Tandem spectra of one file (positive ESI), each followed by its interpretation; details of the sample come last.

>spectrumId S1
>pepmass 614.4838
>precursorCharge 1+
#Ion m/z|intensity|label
57.071|0.542|C4H9+
59.050|1.000|C3H7O+
71.086|0.389|C5H11+
85.102|0.324|C6H13+
89.060|0.572|C4H9O2+
115.112|0.122|C7H15O+
117.091|0.123|C6H13O2+
133.086|0.297|C6H13O3+
173.153|0.093|
217.876|0.176|
Interpretation: [M+NH4]+ of C31H64O10; a weak lead is CCCCCCCCCCCCCOCCOCCOCCOCCOCCOCCOCCOCCOCCO or something close to it. Likely class: Organooxygen compounds. Confidence 0.52. Retention time: 10.4 min.
Candidates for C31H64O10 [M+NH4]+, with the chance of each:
  CCCCCCCCCCCCCOCCOCCOCCOCCOCCOCCOCCOCCOCCO: 9%
  CCCCCCCCCCOCC(C)OCC(C)OCC(C)OCCOCCOCCOCCOCCOCCO: 7%
  CCCCCCCOCC(C)OCC(C)OCC(C)OCC(C)OCC(C)OCC(C)OCCOCCOCCO (in silico): 5%
  something else: 79%

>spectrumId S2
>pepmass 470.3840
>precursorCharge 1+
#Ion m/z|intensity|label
57.071|0.148|C4H9+
71.086|0.050|C5H11+
72.092|0.041|
74.097|1.000|C4H12N+
85.102|0.041|C6H13+
89.060|0.150|
90.977|0.076|
129.987|0.087|
133.086|0.046|
303.320|0.101|
Interpretation: Best ion formula, uncertain: C27H52NO5+. Confidence 0.58. Retention time: 10.4 min.

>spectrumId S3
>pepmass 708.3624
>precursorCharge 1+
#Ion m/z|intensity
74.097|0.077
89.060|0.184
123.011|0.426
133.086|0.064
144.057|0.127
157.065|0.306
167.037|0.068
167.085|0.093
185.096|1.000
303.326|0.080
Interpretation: Fragments with one fitting formula: 133.086 C6H13O3+, 89.060 C4H9O2+, 74.097 C4H12N+. Ranked ion formulas (unconfirmed): C33H58NO13S+, score 0.20. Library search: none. Retention time: 10.3 min.

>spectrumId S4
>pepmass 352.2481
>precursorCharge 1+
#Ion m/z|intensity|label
57.071|0.130|C4H9+
74.097|1.000|C4H12N+
80.948|0.042|
81.070|0.033|
90.977|0.059|
243.117|0.047|
270.140|0.184|
271.148|0.062|
272.146|0.062|
344.169|0.034|
Interpretation: Ion formula C20H34NO4+; adduct and structure open. This scan alone may not settle the call. Confidence 0.90. Retention time: 10.2 min.

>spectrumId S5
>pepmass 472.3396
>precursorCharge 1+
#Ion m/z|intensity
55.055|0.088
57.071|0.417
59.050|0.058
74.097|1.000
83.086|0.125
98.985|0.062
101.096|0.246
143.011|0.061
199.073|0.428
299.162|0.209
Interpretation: Fragments with one fitting formula: 101.096 C6H13O+, 83.086 C6H11+. No formula scored well. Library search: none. Retention time: 10.1 min.

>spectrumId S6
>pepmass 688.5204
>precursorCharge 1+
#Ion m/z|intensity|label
57.071|0.347|C4H9+
71.086|0.280|C5H11+
73.065|0.110|C4H9O+
85.102|0.194|C6H13+
87.045|0.110|C4H7O2+
89.060|1.000|C4H9O2+
117.092|0.080|C6H13O2+
133.086|0.327|C6H13O3+
177.113|0.086|C8H17O4+
218.032|0.072|
Interpretation: [M+NH4]+ of C34H70O12; a weak lead is CCCCCCCCCCCCOCCOCCOCCOCCOCCOCCOCCOCCOCCOCCOCCO or something close to it. Likely class: Organooxygen compounds. Confidence 0.57. Retention time: 10.4 min.
Candidates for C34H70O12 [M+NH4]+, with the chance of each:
  CCCCCCCCCCCCOCCOCCOCCOCCOCCOCCOCCOCCOCCOCCOCCO: 57%
  something else: 43%

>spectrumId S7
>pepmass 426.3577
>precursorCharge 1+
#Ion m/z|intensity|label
57.071|0.107|C4H9+
74.097|1.000|C4H12N+
237.186|0.034|
358.150|0.108|
416.492|0.038|
Interpretation: Best ion formula, uncertain: C25H48NO4+. Confidence 0.68. Retention time: 10.4 min.

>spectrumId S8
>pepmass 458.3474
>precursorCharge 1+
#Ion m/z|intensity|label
57.071|0.313|C4H9+
71.086|0.654|C5H11+
85.102|0.331|C6H13+
89.060|1.000|
121.065|0.723|C8H9O+
133.086|0.466|
165.091|0.406|C10H13O2+
209.117|0.117|C12H17O3+
247.205|0.193|C17H27O+
315.181|0.227|C16H27O6+
Interpretation: [M+NH4]+ of C25H44O6; a weak lead is CCCCCCCCCc1ccc(OCCOCCOCCOCCOCCO)cc1 or something close to it. Likely class: Benzene and substituted derivatives. Confidence 0.51. Retention time: 10.3 min.
Candidates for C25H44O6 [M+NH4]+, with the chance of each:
  CCCCCCCCCc1ccc(OCCOCCOCCOCCOCCO)cc1: 17%
  CCCCCCC(C)(C)c1ccc(OCCOCCOCCOCCOCCO)cc1: 13%
  something else: 70%

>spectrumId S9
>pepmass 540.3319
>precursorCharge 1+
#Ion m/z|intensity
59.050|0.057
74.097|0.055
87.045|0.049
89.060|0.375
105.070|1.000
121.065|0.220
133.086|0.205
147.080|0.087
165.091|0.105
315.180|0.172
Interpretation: Fragments with one fitting formula: 147.080 C10H11O+, 133.086 C6H13O3+, 121.065 C8H9O+, 105.070 C8H9+, 89.060 C4H9O2+, 74.097 C4H12N+. No formula scored well. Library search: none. Retention time: 10.1 min.

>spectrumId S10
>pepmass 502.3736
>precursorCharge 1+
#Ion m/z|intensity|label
57.071|0.270|C4H9+
71.086|0.507|C5H11+
85.102|0.279|C6H13+
89.060|1.000|
121.065|0.460|C8H9O+
133.086|0.435|
147.081|0.111|C10H11O+
165.091|0.262|C10H13O2+
247.206|0.200|C17H27O+
291.231|0.230|
Interpretation: [M+NH4]+ of C27H48O7; a weak lead is CCCCCCCCCc1ccc(OCCOCCOCCOCCOCCOCCO)cc1 or something close to it. Likely class: Benzene and substituted derivatives. Confidence 0.51. Retention time: 10.3 min.
Candidates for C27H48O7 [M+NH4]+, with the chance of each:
  CCCCCCC(C)(C)c1ccc(OCCOCCOCCOCCOCCOCCO)cc1: 21%
  CCCCCCCCCc1ccc(OCCOCCOCCOCCOCCOCCO)cc1: 14%
  something else: 65%

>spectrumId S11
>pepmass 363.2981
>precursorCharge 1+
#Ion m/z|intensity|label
57.071|0.242|C4H9+
69.070|0.065|C5H9+
71.086|0.262|C5H11+
85.102|0.136|C6H13+
89.060|0.150|
90.977|0.341|
133.086|0.056|
158.964|0.091|
217.783|0.115|
363.298|1.000|C20H40N2NaO2+ precursor
Interpretation: Ion C20H40N2NaO2+, likely [M+Na]+ of C20H40N2O2; structure open. This ion alone may not settle the call. Confidence 0.84. Retention time: 10.3 min.

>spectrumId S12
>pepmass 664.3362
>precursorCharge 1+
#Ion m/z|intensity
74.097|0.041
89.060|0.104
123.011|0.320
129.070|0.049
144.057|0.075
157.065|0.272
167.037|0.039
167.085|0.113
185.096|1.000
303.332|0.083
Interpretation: Fragments with one fitting formula: 157.065 C11H9O+, 89.060 C4H9O2+. No formula scored well. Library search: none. Retention time: 10.2 min.

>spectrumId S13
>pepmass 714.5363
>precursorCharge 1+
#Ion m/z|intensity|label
57.034|1.000|C3H5O+
59.050|0.300|C3H7O+
74.097|0.040|
81.070|0.056|C6H9+
87.045|0.026|
99.081|0.176|C6H11O+
101.097|0.027|
115.076|0.089|C6H11O2+
117.091|0.044|C6H13O2+
157.122|0.223|C9H17O2+
Interpretation: Best ion formula, uncertain: C36H76NO12+. Confidence 0.57. Retention time: 10.3 min.
Candidates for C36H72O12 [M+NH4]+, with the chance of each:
  C=CCOCC(C)OCC(C)OCC(C)OCC(C)OCC(C)OCC(C)OCC(C)OCC(C)OCC(C)OCC(C)OCC(C)O (in silico): 14%
  something else: 86%

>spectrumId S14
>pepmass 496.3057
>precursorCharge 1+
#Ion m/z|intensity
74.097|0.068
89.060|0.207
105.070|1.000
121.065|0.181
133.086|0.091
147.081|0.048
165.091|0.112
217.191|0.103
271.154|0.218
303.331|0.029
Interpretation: Fragments with one fitting formula: 133.086 C6H13O3+, 121.065 C8H9O+, 105.070 C8H9+, 89.060 C4H9O2+. No formula scored well. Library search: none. Retention time: 10.1 min.

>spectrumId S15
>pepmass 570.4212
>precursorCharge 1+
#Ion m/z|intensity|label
57.071|0.168|C4H9+
59.050|0.065|C3H7O+
69.070|0.046|C5H9+
71.086|0.202|C5H11+
74.097|0.102|
85.101|0.124|C6H13+
89.060|0.188|C4H9O2+
103.039|0.093|C4H7O3+
133.085|0.075|C6H13O3+
227.201|1.000|C14H27O2+
Interpretation: Likely CCCCCCCCCCCC(=O)OCCOCCOCCOCCOCCOCCOCCOCCO or a close isomer (C28H56O10, [M+NH4]+). Likely class: Fatty Acyls. Confidence 0.74. Retention time: 10.2 min.
Candidates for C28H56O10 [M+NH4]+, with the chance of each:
  CCCCCCCCCCCC(=O)OCCOCCOCCOCCOCCOCCOCCOCCO: 74%
  something else: 26%

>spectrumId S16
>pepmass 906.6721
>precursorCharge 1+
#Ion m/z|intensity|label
67.999|0.039|
87.044|0.139|C4H7O2+
99.081|0.201|C6H11O+
101.096|0.120|C6H13O+
115.075|0.187|C6H11O2+
117.091|1.000|C6H13O2+
157.122|0.056|C9H17O2+
175.133|0.163|C9H19O3+
540.811|0.053|
Interpretation: Likely CC(O)COC(C)COC(C)COC(C)COC(C)COC(C)COC(C)COC(C)COC(C)COC(C)COC(C)COC(C)COC(C)COC(C)COC(C)CO (C45H92O16, [M+NH4]+). Likely class: Organooxygen compounds. Confidence 0.76. Retention time: 10.1 min.
Candidates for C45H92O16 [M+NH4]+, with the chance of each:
  CC(O)COC(C)COC(C)COC(C)COC(C)COC(C)COC(C)COC(C)COC(C)COC(C)COC(C)COC(C)COC(C)COC(C)COC(C)CO: 76%
  something else: 24%

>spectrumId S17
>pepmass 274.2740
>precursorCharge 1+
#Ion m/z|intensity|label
57.070|0.062|C4H9+
70.066|0.040|C4H8N+
71.086|0.050|C5H11+
88.076|0.110|C4H10NO+
102.091|0.034|C5H12NO+
106.086|0.091|C4H12NO2+
169.089|0.028|
256.178|0.252|
256.264|0.067|C16H34NO+ (loss of H2O)
274.274|1.000|C16H36NO2+ precursor
Interpretation: [M+H]+ of C16H35NO2; a weak lead is Lauryldiethanolamine, CCCCCCCCCCCCN(CCO)CCO or something close to it. Confidence 0.61. Retention time: 10.2 min.
Candidates, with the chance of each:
  Lauryldiethanolamine, CCCCCCCCCCCCN(CCO)CCO as [M+H]+: 61%
  Palmitic acid, CCCCCCCCCCCCCCCC(=O)O as [M+NH4]+: 28%
  something else: 11%

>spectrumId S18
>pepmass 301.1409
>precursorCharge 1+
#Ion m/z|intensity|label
57.071|0.040|C4H9+
95.086|0.048|C7H11+
109.065|0.488|C7H9O+
109.102|0.057|C8H13+
121.101|0.036|C9H13+
123.081|0.157|C8H11O+
151.112|0.171|C10H15O+
221.796|0.056|
255.210|0.074|
301.141|1.000|C16H22NaO4+ precursor
Interpretation: Best ion formula, uncertain: C16H22NaO4+. Confidence 0.51. Retention time: 10.2 min.

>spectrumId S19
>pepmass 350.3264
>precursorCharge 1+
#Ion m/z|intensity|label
57.071|1.000|C4H9+
71.086|0.879|C5H11+
85.102|0.610|C6H13+
89.060|0.385|
99.117|0.074|C7H15+
107.071|0.038|
113.133|0.064|C8H17+
133.086|0.053|
151.097|0.297|C6H15O4+
218.945|0.075|
Interpretation: [M+NH4]+ of C19H40O4; a weak lead is 2-[2-(2-tridecoxyethoxy)ethoxy]ethanol, CCCCCCCCCCCCCOCCOCCOCCO or something close to it. Likely class: Organooxygen compounds. Confidence 0.55. Retention time: 10.4 min.
Candidates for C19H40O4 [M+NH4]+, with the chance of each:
  2-[2-(2-tridecoxyethoxy)ethoxy]ethanol, CCCCCCCCCCCCCOCCOCCOCCO: 55%
  2-[2-[2-(11-methyldodecoxy)ethoxy]ethoxy]ethanol, CC(C)CCCCCCCCCCOCCOCCOCCO: 7%
  something else: 38%

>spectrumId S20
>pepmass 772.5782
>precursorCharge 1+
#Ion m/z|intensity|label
57.034|1.000|C3H5O+
59.050|0.324|C3H7O+
69.070|0.027|
74.097|0.033|
81.070|0.043|C6H9+
99.081|0.164|C6H11O+
115.076|0.115|C6H11O2+
117.091|0.044|C6H13O2+
157.122|0.164|C9H17O2+
219.227|0.025|
Interpretation: Ion C39H82NO13+, likely [M+NH4]+ of C39H78O13; structure open. Confidence 0.81. Retention time: 10.4 min.
Candidates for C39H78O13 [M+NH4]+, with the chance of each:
  C=CCOCC(C)OCC(C)OCC(C)OCC(C)OCC(C)OCC(C)OCC(C)OCC(C)OCC(C)OCC(C)OCC(C)OCC(C)O (in silico): 13%
  C=CCOC(C)COC(C)COC(C)COC(C)COC(C)COC(C)COC(C)COC(C)COC(C)COC(C)COC(C)COC(C)CO (in silico): 6%
  something else: 81%

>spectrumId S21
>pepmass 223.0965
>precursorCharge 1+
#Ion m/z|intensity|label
52.922|0.038|
57.071|0.100|C4H9+
67.055|0.048|C5H7+
81.938|0.040|
95.086|0.068|C7H11+
109.102|0.046|C8H13+
149.024|1.000|C8H5O3+ (loss of C4H10O)
205.061|0.112|
Interpretation: Likely Monobutyl phthalate, CCCCOC(=O)c1ccccc1C(=O)O (C12H14O4, [M+H]+). Likely class: Benzene and substituted derivatives. Confidence 0.77. Retention time: 10.3 min.
Candidates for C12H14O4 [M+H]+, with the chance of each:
  Monobutyl phthalate, CCCCOC(=O)c1ccccc1C(=O)O: 77%
  something else: 23%

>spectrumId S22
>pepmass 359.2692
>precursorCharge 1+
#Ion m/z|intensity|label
67.055|0.076|C5H7+
72.081|0.167|C4H10N+
81.071|0.146|C6H9+
174.128|0.111|C12H16N+
220.250|0.121|
260.202|0.120|C17H26NO+ (loss of C5H9NO)
270.186|0.134|C18H24NO+ (loss of C4H11NO)
272.201|0.099|C18H26NO+ (loss of C4H9NO)
303.149|0.099|
314.248|1.000|C21H32NO+ (loss of CH3NO)
Interpretation: Ion C22H35N2O2+, likely [M+H]+ of C22H34N2O2; structure open. Confidence 0.79. Retention time: 10.3 min.
Candidates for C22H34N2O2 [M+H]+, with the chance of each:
  C=C1CCC2(N=C=O)C(C)CCC3C(C)CC(CC(C)(C)NC=O)C1C32: 5%
  2-(1-decyl-5-methoxy-2-methylindol-3-yl)acetamide, CCCCCCCCCCn1c(C)c(CC(N)=O)c2cc(OC)ccc21: 5%
  something else: 90%

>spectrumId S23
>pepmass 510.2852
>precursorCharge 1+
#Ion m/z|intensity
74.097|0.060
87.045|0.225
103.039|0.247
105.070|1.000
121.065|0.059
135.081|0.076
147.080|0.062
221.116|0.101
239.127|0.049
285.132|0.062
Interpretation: Fragments with one fitting formula: 135.081 C9H11O+, 121.065 C8H9O+, 105.070 C8H9+, 103.039 C4H7O3+, 87.045 C4H7O2+, 74.097 C4H12N+. No formula scored well. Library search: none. Retention time: 10.1 min.

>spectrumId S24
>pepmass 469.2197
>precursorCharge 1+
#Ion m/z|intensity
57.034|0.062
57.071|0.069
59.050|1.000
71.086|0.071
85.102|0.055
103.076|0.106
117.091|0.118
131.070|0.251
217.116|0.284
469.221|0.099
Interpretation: Fragments with one fitting formula: 131.070 C6H11O3+, 117.091 C6H13O2+, 103.076 C5H11O2+, 85.102 C6H13+, 71.086 C5H11+. No formula scored well. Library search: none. Retention time: 10.0 min.

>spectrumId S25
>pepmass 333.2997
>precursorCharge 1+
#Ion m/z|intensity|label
57.071|1.000|C4H9+
71.086|0.790|C5H11+
85.102|0.409|C6H13+
89.060|0.306|
95.086|0.029|
107.070|0.032|
133.086|0.040|
151.097|0.097|C6H15O4+
218.268|0.106|
303.334|0.031|
Interpretation: [M+H]+ of C19H40O4; a weak lead is 2-[2-(2-tridecoxyethoxy)ethoxy]ethanol, CCCCCCCCCCCCCOCCOCCOCCO or something close to it. Likely class: Organooxygen compounds. Confidence 0.62. Retention time: 10.4 min.
Candidates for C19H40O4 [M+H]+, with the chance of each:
  2-[2-(2-tridecoxyethoxy)ethoxy]ethanol, CCCCCCCCCCCCCOCCOCCOCCO: 62%
  2-[2-[2-(11-methyldodecoxy)ethoxy]ethoxy]ethanol, CC(C)CCCCCCCCCCOCCOCCOCCO: 4%
  something else: 34%

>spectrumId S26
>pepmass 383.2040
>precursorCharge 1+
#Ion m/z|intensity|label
81.070|0.031|C6H9+
218.165|0.163|
267.120|0.086|C12H20NaO5+
327.142|0.135|C14H24NaO7+ (loss of C4H8)
383.205|1.000|C18H32NaO7+ precursor
Interpretation: Likely Tributyl citrate, CCCCOC(=O)CC(O)(CC(=O)OCCCC)C(=O)OCCCC (C18H32O7, [M+Na]+). Confidence 0.90. Retention time: 10.2 min.
Candidates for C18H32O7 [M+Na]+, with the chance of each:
  Tributyl citrate, CCCCOC(=O)CC(O)(CC(=O)OCCCC)C(=O)OCCCC: 90%
  something else: 10%

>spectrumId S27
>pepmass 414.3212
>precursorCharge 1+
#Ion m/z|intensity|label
57.071|0.345|C4H9+
71.086|0.699|C5H11+
74.097|0.156|
85.102|0.414|C6H13+
89.060|0.934|
121.065|1.000|C8H9O+
133.086|0.320|
165.091|0.547|C10H13O2+
218.798|0.189|
271.153|0.447|
Interpretation: [M+NH4]+ of C23H40O5; a weak lead is nonoxynol 4, CCCCCCCCCc1ccc(OCCOCCOCCOCCO)cc1 or something close to it. Confidence 0.51. Retention time: 10.4 min.
Candidates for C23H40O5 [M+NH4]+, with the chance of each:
  CCCCCCC(C)(C)c1ccc(OCCOCCOCCOCCO)cc1: 30%
  nonoxynol 4, CCCCCCCCCc1ccc(OCCOCCOCCOCCO)cc1: 15%
  something else: 55%

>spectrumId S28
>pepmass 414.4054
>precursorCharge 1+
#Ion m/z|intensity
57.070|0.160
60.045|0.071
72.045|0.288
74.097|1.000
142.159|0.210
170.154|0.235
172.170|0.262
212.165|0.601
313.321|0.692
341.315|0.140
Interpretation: Fragments with one fitting formula: 172.170 C10H22NO+, 170.154 C10H20NO+, 142.159 C9H20N+, 60.045 C2H6NO+. No formula scored well. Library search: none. Retention time: 10.3 min.

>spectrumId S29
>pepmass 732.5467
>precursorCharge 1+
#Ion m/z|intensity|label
57.071|0.363|C4H9+
59.050|0.053|C3H7O+
71.086|0.268|C5H11+
73.066|0.118|C4H9O+
85.102|0.203|C6H13+
87.045|0.128|C4H7O2+
89.060|1.000|C4H9O2+
117.091|0.073|C6H13O2+
133.086|0.348|C6H13O3+
177.112|0.066|C8H17O4+
Interpretation: [M+NH4]+ of C36H74O13; a weak lead is CCCCCCCCCCCCOCCOCCOCCOCCOCCOCCOCCOCCOCCOCCOCCOCCO or something close to it. Likely class: Organooxygen compounds. Confidence 0.55. Retention time: 10.4 min.
Candidates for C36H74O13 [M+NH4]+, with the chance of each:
  CCCCCCCCCCCCOCCOCCOCCOCCOCCOCCOCCOCCOCCOCCOCCOCCO: 55%
  something else: 45%

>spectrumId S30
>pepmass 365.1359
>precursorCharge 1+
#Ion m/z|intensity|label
95.086|0.060|C7H11+
109.101|0.056|C8H13+
121.101|0.089|C9H13+
243.100|0.075|C13H16NaO3+
303.322|0.058|
365.136|1.000|C20H22NaO5+ precursor
Interpretation: Best ion formula, uncertain: C20H22NaO5+. Confidence 0.69. Retention time: 10.1 min.
Candidates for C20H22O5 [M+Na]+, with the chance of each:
  COc1cc2cc(c1OC)Oc1ccc(cc1)CCC(=O)OCCC2: 14%
  Phaseollidin, CC(C)(O)CCc1c(O)ccc2c1OC1c3ccc(O)cc3OCC21: 3%
  something else: 83%

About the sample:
Source given for the study: environmental samples
Acquired on: Q Exactive HF
Preparation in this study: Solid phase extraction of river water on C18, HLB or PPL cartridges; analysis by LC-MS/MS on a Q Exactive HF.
Sample: extract: PPL solid phase extraction; material: river water dissolved organic matter
Data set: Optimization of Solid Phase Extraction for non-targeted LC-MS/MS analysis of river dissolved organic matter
